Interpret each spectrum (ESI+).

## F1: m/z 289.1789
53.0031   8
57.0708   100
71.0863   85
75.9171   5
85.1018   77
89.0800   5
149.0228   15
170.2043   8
Ion formula probably C18H25O3+. Another ion of the same compound would help confirm this. tR 54.0 min.
Peaks:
- 53.0031 C3HO+
- 57.0708 C4H9+
- 71.0863 C5H11+
- 85.1018 C6H13+
- 149.0228 C8H5O3+

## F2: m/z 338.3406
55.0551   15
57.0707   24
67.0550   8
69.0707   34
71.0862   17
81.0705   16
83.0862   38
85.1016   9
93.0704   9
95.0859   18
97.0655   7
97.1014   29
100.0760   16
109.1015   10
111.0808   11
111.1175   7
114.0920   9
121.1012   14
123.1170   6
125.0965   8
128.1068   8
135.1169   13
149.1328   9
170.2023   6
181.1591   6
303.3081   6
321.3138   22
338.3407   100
Ion C22H44NO+, likely [M+H]+ of C22H43NO; structure open. Likely class: Fatty Acyls. tR 54.1 min.
Peaks:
- 55.0551 C4H7+
- 57.0707 C4H9+
- 67.0550 C5H7+
- 69.0707 C5H9+
- 71.0862 C5H11+
- 81.0705 C6H9+
- 83.0862 C6H11+
- 85.1016 C6H13+
- 93.0704 C7H9+
- 95.0859 C7H11+
- 97.0655 C6H9O+
- 97.1014 C7H13+
- 100.0760 C5H10NO+
- 109.1015 C8H13+
- 111.0808 C7H11O+
- 111.1175 C8H15+
- 114.0920 C6H12NO+
- 121.1012 C9H13+
- 123.1170 C9H15+
- 125.0965 C8H13O+
- 128.1068 C7H14NO+
- 135.1169 C10H15+
- 149.1328 C11H17+
- 181.1591 C12H21O+
- 338.3407 C22H44NO+ (precursor)

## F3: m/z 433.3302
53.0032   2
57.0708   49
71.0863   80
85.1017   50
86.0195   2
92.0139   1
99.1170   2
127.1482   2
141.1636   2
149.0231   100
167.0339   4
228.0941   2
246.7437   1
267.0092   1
Ion C27H45O4+, likely [M+H]+ of C27H44O4; structure open. Likely class: Benzene and substituted derivatives. tR 54.3 min.
Structure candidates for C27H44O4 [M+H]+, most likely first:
- CC(C)CCCCCCCOC(=O)c1ccccc1C(=O)OCCCCCCC(C)C (0.14)
- 2-O-decyl 1-O-nonyl benzene-1,2-dicarboxylate, CCCCCCCCCCOC(=O)c1ccccc1C(=O)OCCCCCCCCC (0.09)
- something else (0.77)
Peaks:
- 57.0708 C4H9+
- 71.0863 C5H11+
- 85.1017 C6H13+
- 149.0231 C8H5O3+

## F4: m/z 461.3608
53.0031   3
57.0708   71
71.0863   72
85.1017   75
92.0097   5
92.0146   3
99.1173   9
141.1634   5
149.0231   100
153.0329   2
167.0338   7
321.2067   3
Tentatively CC(C)CCCCCCCCOC(=O)c1ccccc1C(=O)OCCCCCCCC(C)C or a related isomer (C29H48O4, [M+H]+). Likely class: Benzene and substituted derivatives. tR 54.8 min.
Structure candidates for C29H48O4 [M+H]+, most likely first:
- CC(C)CCCCCCCCOC(=O)c1ccccc1C(=O)OCCCCCCCC(C)C (0.16)
- 1-O-decyl 2-O-undecyl benzene-1,2-dicarboxylate, CCCCCCCCCCCOC(=O)c1ccccc1C(=O)OCCCCCCCCCC (0.08)
- CC(C)CCCCCCCCCCOC(=O)c1ccccc1C(=O)OCCCCCC(C)C (0.05)
- 1-O-decyl 2-O-(9-methyldecyl) benzene-1,2-dicarboxylate, CCCCCCCCCCOC(=O)c1ccccc1C(=O)OCCCCCCCCC(C)C (0.04)
- 2-O-(8-methylnonyl) 1-O-undecyl benzene-1,2-dicarboxylate, CCCCCCCCCCCOC(=O)c1ccccc1C(=O)OCCCCCCCC(C)C (0.03)
- something else (0.64)
Peaks:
- 57.0708 C4H9+
- 71.0863 C5H11+
- 85.1017 C6H13+
- 99.1173 C7H15+
- 141.1634 C10H21+
- 149.0231 C8H5O3+
- 167.0338 C8H7O4+

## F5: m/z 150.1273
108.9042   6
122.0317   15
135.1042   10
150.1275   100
Ion formula probably C10H16N+. tR 54.4 min.

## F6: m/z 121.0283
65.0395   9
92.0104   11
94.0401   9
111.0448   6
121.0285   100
Ion formula probably C7H5O2+. This scan alone may not settle the call. tR 54.2 min.

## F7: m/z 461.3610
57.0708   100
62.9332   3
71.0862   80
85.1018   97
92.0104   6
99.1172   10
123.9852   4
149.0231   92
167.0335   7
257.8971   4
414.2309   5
Tentatively CC(C)CCCCCCCCOC(=O)c1ccccc1C(=O)OCCCCCCCC(C)C or a related isomer (C29H48O4, [M+H]+). Likely class: Benzene and substituted derivatives. tR 54.2 min.
Structure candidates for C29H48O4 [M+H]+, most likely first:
- CC(C)CCCCCCCCOC(=O)c1ccccc1C(=O)OCCCCCCCC(C)C (0.16)
- 1-O-decyl 2-O-undecyl benzene-1,2-dicarboxylate, CCCCCCCCCCCOC(=O)c1ccccc1C(=O)OCCCCCCCCCC (0.08)
- CC(C)CCCCCCCCCCOC(=O)c1ccccc1C(=O)OCCCCCC(C)C (0.05)
- 1-O-decyl 2-O-(9-methyldecyl) benzene-1,2-dicarboxylate, CCCCCCCCCCOC(=O)c1ccccc1C(=O)OCCCCCCCCC(C)C (0.04)
- 2-O-(8-methylnonyl) 1-O-undecyl benzene-1,2-dicarboxylate, CCCCCCCCCCCOC(=O)c1ccccc1C(=O)OCCCCCCCC(C)C (0.03)
- something else (0.64)
Peaks:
- 57.0708 C4H9+
- 71.0862 C5H11+
- 85.1018 C6H13+
- 99.1172 C7H15+
- 149.0231 C8H5O3+
- 167.0335 C8H7O4+

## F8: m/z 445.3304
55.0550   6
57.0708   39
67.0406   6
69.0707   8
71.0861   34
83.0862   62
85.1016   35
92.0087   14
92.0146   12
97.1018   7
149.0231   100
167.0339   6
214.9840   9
Ion C28H45O4+, likely [M+H]+ of C28H44O4; structure open. tR 54.1 min.
Peaks:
- 55.0550 C4H7+
- 57.0708 C4H9+
- 69.0707 C5H9+
- 71.0861 C5H11+
- 83.0862 C6H11+
- 85.1016 C6H13+
- 97.1018 C7H13+
- 149.0231 C8H5O3+
- 167.0339 C8H7O4+

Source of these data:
MS platform: Q Exactive
Sample: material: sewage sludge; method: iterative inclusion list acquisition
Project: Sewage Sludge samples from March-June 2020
